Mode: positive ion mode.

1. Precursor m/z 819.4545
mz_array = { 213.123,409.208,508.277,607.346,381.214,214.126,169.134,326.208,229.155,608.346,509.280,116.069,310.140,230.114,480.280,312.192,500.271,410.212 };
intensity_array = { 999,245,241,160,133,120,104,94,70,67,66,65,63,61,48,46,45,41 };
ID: Tentative composition C39H63N8O11+. (p = 0.51). tR 318 s.
Peak formulas, by exact mass: 116.069 = C5H10NO2+; 169.134 = C9H17N2O+; 213.123 = C10H17N2O3+; 229.155 = C11H21N2O3+

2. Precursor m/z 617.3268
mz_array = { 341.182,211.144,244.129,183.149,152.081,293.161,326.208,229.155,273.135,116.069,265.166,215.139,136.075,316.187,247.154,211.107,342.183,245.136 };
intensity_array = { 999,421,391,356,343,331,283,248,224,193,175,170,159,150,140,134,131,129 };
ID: Fragments with one fitting formula: 116.069 C5H10NO2+. No confident formula. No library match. tR 318 s.

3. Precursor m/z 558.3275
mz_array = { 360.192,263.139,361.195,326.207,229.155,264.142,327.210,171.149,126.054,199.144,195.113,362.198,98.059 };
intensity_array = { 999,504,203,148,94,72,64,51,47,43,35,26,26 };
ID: [M+H]+ of C29H43N5O6; probably CC(C)C(N)C(=O)NC(C(=O)N1CCCC1C(=O)N1CCCC1C(=O)NC(Cc1ccccc1)C(=O)O)C(C)C or a near isomer. (p = 0.77). tR 320 s.
Peak formulas, by exact mass: 126.054 = C6H8NO2+; 171.149 = C9H19N2O+; 199.144 = C10H19N2O2+; 229.155 = C11H21N2O3+; 263.139 = C14H19N2O3+
Chance of each structure for C29H43N5O6 [M+H]+: CC(C)C(N)C(=O)NC(C(=O)N1CCCC1C(=O)N1CCCC1C(=O)NC(Cc1ccccc1)C(=O)O)C(C)C 0.77; not listed 0.23

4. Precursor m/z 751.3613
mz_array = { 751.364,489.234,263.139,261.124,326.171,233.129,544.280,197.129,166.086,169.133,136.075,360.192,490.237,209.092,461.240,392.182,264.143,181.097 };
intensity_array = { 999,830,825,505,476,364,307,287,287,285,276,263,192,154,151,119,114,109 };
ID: [M+H]+ of C38H50N6O10; probably CC(C)C(NC(=O)C1CCCN1C(=O)C(N)Cc1ccc(O)cc1)C(=O)NC(CCC(=O)O)C(=O)N1CCCC1C(=O)NC(Cc1ccccc1)C(=O)O or a near isomer. Likely class: Carboxylic acids and derivatives. (p = 0.78). tR 321 s.
Peak formulas, by exact mass: 136.075 = C8H10NO+; 169.133 = C9H17N2O+; 197.129 = C10H17N2O2+; 209.092 = C13H11N3+•; 233.129 = C13H17N2O2+; 261.124 = C17H15N3+•; 263.139 = C17H17N3+•; 461.240 = C28H33N2O4+; 751.364 = C38H51N6O10+ precursor
Chance of each structure for C38H50N6O10 [M+H]+: CC(C)C(NC(=O)C1CCCN1C(=O)C(N)Cc1ccc(O)cc1)C(=O)NC(CCC(=O)O)C(=O)N1CCCC1C(=O)NC(Cc1ccccc1)C(=O)O 0.78; not listed 0.22

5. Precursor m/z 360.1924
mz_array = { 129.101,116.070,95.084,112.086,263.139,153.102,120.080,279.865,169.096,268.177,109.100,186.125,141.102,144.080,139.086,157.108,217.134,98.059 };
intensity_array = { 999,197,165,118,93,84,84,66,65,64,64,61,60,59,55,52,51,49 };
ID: Tentative composition C19H26N3O4+. Possibly formed in the source. (p = 0.89). tR 322 s.
Peak formulas, by exact mass: 95.084 = C7H11+; 98.059 = C5H8NO+; 109.100 = C8H13+; 112.086 = C5H10N3+; 116.070 = C5H10NO2+; 120.080 = C8H10N+; 139.086 = C7H11N2O+; 141.102 = C7H13N2O+; 144.080 = C10H10N+; 153.102 = C8H13N2O+; 169.096 = C8H13N2O2+; 186.125 = C13H16N+

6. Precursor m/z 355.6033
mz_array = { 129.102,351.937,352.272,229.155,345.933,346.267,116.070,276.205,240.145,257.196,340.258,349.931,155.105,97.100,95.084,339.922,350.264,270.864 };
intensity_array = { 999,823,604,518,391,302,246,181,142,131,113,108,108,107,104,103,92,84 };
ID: Fragments with one fitting formula: 116.070 C5H10NO2+, 97.100 C7H13+, 95.084 C7H11+. No confident formula. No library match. tR 322 s.

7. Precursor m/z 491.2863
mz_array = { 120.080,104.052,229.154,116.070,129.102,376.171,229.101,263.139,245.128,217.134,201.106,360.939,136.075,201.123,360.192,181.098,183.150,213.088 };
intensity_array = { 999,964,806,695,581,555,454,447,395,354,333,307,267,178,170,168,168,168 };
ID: Tentative composition C25H39N4O6+. (p = 0.52). tR 324 s.
Peak formulas, by exact mass: 116.070 = C5H10NO2+; 120.080 = C8H10N+; 136.075 = C8H10NO+; 201.123 = C9H17N2O3+; 213.088 = C12H11N3O+•; 229.101 = C18H13+; 229.154 = C11H21N2O3+; 245.128 = C14H17N2O2+; 263.139 = C17H17N3+•; 376.171 = C20H26NO6+

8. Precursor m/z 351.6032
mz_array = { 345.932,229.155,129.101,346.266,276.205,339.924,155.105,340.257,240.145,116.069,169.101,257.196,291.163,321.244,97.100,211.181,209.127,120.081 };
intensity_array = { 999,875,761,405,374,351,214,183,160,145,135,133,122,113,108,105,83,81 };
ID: Fragments with one fitting formula: 120.081 C8H10N+, 116.069 C5H10NO2+, 97.100 C7H13+. No confident formula. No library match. tR 327 s.

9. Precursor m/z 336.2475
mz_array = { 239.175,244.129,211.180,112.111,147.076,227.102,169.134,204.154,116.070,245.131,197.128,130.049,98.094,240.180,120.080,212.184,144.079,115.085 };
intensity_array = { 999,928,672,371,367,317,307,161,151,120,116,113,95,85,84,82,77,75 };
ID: Fragments with one fitting formula: 130.049 C5H8NO3+, 120.080 C8H10N+, 116.070 C5H10NO2+, 115.085 C5H11N2O+, 112.111 C7H14N+. No confident formula. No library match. tR 327 s.

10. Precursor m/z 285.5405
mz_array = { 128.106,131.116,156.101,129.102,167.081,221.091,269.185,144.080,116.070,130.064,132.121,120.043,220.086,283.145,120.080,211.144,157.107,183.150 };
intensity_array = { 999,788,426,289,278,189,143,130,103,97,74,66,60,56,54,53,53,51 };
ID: No confident formula. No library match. tR 328 s.

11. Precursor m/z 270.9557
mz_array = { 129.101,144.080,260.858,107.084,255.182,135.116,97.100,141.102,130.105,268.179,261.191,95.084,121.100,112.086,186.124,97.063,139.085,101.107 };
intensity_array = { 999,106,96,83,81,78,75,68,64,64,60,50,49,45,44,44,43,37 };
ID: No confident formula. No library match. tR 329 s.

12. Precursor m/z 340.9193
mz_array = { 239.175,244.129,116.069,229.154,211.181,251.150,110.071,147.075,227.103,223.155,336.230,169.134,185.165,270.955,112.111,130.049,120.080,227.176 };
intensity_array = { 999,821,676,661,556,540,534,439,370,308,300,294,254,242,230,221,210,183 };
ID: Fragments with one fitting formula: 130.049 C5H8NO3+, 120.080 C8H10N+, 116.069 C5H10NO2+, 112.111 C7H14N+. Possible markers: 120.080 (phenylalanine immonium). No confident formula. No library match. tR 329 s.

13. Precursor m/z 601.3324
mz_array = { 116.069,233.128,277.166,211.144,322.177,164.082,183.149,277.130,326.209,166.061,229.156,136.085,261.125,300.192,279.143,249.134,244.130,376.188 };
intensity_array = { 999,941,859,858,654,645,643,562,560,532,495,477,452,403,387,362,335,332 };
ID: Fragments with one fitting formula: 136.085 C7H10N3+, 116.069 C5H10NO2+. No confident formula. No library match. tR 330 s.

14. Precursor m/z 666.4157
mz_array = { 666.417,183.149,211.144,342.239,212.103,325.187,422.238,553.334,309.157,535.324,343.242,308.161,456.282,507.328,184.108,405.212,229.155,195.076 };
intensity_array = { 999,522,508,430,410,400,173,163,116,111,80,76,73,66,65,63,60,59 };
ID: No confident formula. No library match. tR 331 s.

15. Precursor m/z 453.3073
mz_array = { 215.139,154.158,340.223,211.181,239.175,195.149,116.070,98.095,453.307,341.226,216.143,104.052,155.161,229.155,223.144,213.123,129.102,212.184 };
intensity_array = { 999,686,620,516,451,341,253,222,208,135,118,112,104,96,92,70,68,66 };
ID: Likely formula C23H40N4O5 ([M+H]+, ion C23H41N4O5+). (p = 0.75). tR 332 s.
Peak formulas, by exact mass: 98.095 = C6H12N+; 116.070 = C5H10NO2+; 154.158 = C10H20N+; 195.149 = C11H19N2O+; 213.123 = C10H17N2O3+; 215.139 = C10H19N2O3+; 223.144 = C12H19N2O2+; 239.175 = C13H23N2O2+; 453.307 = C23H41N4O5+ precursor

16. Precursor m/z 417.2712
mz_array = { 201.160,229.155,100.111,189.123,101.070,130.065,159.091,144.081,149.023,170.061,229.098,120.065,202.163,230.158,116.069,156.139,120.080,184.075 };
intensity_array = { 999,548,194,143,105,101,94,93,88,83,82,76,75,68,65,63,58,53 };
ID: Likely formula C19H36N4O6 ([M+H]+, ion C19H37N4O6+). (p = 0.82). tR 332 s.
Peak formulas, by exact mass: 100.111 = C6H14N+; 101.070 = C4H9N2O+; 116.069 = C5H10NO2+; 120.065 = C4H10NO3+; 120.080 = C8H10N+; 130.065 = C9H8N+; 149.023 = C8H5O3+; 159.091 = C10H11N2+; 184.075 = C12H10NO+; 189.123 = C8H17N2O3+; 201.160 = C10H21N2O2+; 229.155 = C11H21N2O3+

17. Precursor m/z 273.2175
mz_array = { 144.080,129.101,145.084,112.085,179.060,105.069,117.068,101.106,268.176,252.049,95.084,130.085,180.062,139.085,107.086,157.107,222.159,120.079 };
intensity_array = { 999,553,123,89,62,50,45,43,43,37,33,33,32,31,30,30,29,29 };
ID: Ranked ion formulas (unconfirmed): C14H29N2O3+ (score 0.42, explains 67%). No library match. tR 333 s.

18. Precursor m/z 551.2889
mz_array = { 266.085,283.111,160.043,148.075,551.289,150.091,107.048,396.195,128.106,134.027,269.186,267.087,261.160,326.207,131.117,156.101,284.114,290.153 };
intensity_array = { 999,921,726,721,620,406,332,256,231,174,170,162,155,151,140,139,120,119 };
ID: Fragments with one fitting formula: 156.101 C8H14NO2+, 150.091 C9H12NO+, 131.117 C6H15N2O+. No confident formula. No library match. tR 337 s.

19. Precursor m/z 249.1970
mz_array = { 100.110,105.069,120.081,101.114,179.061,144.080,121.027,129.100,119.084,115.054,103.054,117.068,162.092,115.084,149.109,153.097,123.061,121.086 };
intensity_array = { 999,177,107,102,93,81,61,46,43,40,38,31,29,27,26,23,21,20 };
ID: Likely formula C15H24N2O ([M+H]+, ion C15H25N2O+). (p = 0.87). tR 338 s.
Peak formulas, by exact mass: 100.110 = C6H14N+; 105.069 = C8H9+; 119.084 = C9H11+; 120.081 = C8H10N+

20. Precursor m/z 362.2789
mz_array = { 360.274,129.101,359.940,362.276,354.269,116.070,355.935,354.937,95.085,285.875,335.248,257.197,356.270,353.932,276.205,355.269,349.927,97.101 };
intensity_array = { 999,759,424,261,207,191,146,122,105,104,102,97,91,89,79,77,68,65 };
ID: Fragments with one fitting formula: 116.070 C5H10NO2+, 97.101 C7H13+, 95.085 C7H11+. No confident formula. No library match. tR 339 s.

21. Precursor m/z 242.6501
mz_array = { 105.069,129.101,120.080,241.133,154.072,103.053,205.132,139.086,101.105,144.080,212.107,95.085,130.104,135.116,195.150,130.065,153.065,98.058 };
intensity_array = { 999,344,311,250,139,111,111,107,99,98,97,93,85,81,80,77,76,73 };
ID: No confident formula. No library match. tR 341 s.

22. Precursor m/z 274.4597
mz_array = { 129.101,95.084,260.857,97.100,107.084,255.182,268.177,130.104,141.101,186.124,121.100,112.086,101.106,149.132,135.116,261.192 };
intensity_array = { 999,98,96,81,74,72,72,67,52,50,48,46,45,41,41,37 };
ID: No confident formula. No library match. tR 345 s.

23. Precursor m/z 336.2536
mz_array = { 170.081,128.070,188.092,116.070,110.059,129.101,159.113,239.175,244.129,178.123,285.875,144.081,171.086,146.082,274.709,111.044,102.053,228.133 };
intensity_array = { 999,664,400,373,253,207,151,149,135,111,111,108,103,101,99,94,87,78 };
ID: Tentative composition C20H34NO3+. This scan alone may not settle the call. (p = 0.80). tR 346 s.
Peak formulas, by exact mass: 110.059 = C6H8NO+; 111.044 = C6H7O2+; 116.070 = C5H10NO2+; 128.070 = C6H10NO2+; 170.081 = C8H12NO3+; 178.123 = C11H16NO+
Chance of each structure for C20H33NO3 [M+H]+: Oxeladin, CCN(CC)CCOCCOC(=O)C(CC)(CC)c1ccccc1 0.19; not listed 0.81

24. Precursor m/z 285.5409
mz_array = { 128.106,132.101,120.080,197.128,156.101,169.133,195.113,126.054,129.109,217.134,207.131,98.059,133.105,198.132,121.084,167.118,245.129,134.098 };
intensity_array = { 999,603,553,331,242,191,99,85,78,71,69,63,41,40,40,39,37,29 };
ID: No confident formula. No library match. tR 350 s.

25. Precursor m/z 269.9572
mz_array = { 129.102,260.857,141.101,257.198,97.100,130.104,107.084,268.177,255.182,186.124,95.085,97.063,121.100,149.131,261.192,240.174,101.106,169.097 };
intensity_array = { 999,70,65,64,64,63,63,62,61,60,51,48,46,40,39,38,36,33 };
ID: No confident formula. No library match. tR 351 s.

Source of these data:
Species: Photorhabdus or Xenorhabdus
Instrument: impact
Preparation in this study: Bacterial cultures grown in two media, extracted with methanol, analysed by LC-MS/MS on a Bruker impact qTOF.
Extract: methanol
Method: Bruker impact qTOF LC-MS/MS
Material: bacterial culture extract
Project: PhotoXeno Thai screen
Accession: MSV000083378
